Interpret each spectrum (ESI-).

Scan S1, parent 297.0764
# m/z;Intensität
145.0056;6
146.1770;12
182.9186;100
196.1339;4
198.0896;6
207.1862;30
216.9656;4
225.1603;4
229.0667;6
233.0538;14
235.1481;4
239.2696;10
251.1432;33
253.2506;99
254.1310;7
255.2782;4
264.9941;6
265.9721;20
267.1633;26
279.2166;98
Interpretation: Tentative composition C17H13O5-. Another ion of the same compound would help confirm this. Much of the strong signal is not assigned to this ion. It comes off at 73.1 min. Collision energy 35.

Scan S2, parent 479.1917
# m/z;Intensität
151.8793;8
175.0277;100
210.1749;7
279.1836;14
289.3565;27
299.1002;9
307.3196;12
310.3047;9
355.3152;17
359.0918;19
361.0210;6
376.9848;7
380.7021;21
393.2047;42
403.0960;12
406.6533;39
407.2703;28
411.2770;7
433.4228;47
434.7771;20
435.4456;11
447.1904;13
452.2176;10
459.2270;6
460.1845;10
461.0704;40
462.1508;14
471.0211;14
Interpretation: Tentative composition C24H31O10-. Much of the strong signal is not assigned to this ion. It comes off at 75.1 min. Collision energy 35.

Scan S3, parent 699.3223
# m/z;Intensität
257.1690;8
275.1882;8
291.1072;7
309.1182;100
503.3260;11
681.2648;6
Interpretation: Candidate ion formulas, none certain: C39H47N4O6S- (78% of fragment height). It comes off at 75.1 min. Collision energy 35.

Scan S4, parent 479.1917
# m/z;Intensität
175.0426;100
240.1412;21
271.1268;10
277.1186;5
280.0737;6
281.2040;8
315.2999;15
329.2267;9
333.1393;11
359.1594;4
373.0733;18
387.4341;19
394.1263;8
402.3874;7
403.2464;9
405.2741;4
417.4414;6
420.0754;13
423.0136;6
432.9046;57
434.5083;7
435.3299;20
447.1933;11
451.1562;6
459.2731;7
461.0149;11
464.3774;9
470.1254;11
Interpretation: Tentative composition C24H31O10-. Much of the strong signal is not assigned to this ion. It comes off at 75.1 min. Collision energy 35.

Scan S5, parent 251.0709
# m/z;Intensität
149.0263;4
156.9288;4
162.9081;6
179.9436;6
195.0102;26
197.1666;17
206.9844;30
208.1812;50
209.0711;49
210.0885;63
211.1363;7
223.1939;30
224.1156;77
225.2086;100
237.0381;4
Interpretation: Tentative composition C16H11O3-. A better scan would help confirm this. Much of the strong signal is not assigned to this ion. It comes off at 73.1 min. Collision energy 35.

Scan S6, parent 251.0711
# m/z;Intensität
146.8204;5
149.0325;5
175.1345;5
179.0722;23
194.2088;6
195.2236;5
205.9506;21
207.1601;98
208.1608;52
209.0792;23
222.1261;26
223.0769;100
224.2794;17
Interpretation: Tentative composition C16H11O3-. It comes off at 74.0 min. Collision energy 35.

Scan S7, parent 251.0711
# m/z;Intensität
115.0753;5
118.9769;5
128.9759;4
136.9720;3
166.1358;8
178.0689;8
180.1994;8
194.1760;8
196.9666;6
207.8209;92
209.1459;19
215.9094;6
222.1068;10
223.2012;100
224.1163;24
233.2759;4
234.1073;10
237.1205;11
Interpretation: Tentative composition C16H11O3-. A better scan would help confirm this. Much of the strong signal is not assigned to this ion. It comes off at 73.9 min. Collision energy 35.

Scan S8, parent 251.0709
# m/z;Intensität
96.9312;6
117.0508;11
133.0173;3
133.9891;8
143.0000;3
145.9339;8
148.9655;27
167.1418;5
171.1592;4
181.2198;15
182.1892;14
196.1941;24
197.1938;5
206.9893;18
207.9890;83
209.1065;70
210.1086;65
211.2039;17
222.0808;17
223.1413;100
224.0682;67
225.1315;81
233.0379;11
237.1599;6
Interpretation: Tentative composition C16H11O3-. A better scan would help confirm this. Much of the strong signal is not assigned to this ion. It comes off at 73.1 min. Collision energy 35.

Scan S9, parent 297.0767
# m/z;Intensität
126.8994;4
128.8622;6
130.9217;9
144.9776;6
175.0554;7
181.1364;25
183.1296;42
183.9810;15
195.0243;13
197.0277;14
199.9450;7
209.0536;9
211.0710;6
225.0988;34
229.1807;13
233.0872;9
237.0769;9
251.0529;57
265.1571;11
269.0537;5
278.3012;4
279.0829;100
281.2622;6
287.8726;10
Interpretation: Tentative composition C17H13O5-. Another ion of the same compound would help confirm this. Much of the strong signal is not assigned to this ion. It comes off at 73.1 min. Collision energy 35.

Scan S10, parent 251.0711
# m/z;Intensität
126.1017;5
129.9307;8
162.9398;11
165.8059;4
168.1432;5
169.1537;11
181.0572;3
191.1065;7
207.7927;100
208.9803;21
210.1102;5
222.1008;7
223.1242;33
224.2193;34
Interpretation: Tentative composition C16H11O3-. A better scan would help confirm this. Much of the strong signal is not assigned to this ion. It comes off at 74.0 min. Collision energy 35.

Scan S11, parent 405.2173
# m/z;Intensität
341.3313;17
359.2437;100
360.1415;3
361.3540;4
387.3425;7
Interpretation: Candidate ion formulas, none certain: C17H33N4O5S- (42% of fragment height). It comes off at 74.7 min. Collision energy 35.

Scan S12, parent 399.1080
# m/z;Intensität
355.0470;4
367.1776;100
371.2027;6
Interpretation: Tentative composition C21H19O8-. Much of the strong signal is not assigned to this ion. It comes off at 73.4 min. Collision energy 35.

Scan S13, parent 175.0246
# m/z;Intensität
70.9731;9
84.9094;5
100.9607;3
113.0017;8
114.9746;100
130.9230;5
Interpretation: Tentative composition C6H7O6-. A better scan would help confirm this. Much of the strong signal is not assigned to this ion. It comes off at 75.0 min. Collision energy 35.

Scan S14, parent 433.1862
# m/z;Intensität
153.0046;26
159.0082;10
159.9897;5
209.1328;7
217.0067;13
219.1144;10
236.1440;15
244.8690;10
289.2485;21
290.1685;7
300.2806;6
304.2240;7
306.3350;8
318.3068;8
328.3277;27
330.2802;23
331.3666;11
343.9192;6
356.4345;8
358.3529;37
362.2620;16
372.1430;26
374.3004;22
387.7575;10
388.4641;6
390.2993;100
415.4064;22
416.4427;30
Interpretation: Tentative composition C23H29O8-. Much of the strong signal is not assigned to this ion. It comes off at 75.1 min. Collision energy 35.

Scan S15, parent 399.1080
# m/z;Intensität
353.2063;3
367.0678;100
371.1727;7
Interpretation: Tentative composition C21H19O8-. Much of the strong signal is not assigned to this ion. It comes off at 73.5 min. Collision energy 35.

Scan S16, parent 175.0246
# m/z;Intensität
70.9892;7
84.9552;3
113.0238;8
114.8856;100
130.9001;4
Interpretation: C6H7O6-; most likely C6H8O6 as [M-H]-. No structure assigned. Much of the strong signal is not assigned to this ion. It comes off at 75.1 min. Collision energy 35.

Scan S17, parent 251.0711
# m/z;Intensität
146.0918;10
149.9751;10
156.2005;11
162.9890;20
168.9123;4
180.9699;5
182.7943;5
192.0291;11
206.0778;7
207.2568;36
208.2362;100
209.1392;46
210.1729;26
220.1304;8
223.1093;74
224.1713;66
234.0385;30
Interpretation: Tentative composition C16H11O3-. A better scan would help confirm this. Much of the strong signal is not assigned to this ion. It comes off at 74.0 min. Collision energy 35.

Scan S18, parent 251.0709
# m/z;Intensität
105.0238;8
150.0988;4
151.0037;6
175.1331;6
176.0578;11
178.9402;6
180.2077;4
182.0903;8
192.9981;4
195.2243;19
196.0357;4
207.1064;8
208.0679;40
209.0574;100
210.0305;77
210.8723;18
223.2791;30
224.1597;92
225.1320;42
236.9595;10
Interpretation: Tentative composition C16H11O3-. A better scan would help confirm this. Much of the strong signal is not assigned to this ion. It comes off at 73.2 min. Collision energy 35.

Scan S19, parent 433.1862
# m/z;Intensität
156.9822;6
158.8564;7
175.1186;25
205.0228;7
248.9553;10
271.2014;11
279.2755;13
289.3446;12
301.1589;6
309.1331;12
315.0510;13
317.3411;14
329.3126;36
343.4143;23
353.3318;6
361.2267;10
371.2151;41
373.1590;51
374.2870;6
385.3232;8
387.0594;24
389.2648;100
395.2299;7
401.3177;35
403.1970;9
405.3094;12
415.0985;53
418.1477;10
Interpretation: Tentative composition C23H29O8-. Much of the strong signal is not assigned to this ion. It comes off at 74.8 min. Collision energy 35.

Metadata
Listed for the study as a whole: Petroselinum crispum, blank sample
Instrument: LTQ-FT (Thermo Fisher Scientific)
Sample: tissue: root; organism: Petroselinum crispum; treatment: cultivation shelf grown, 15N labeled; cultivar: Paramount
Study: LC-MS analysis of parsley
Accession: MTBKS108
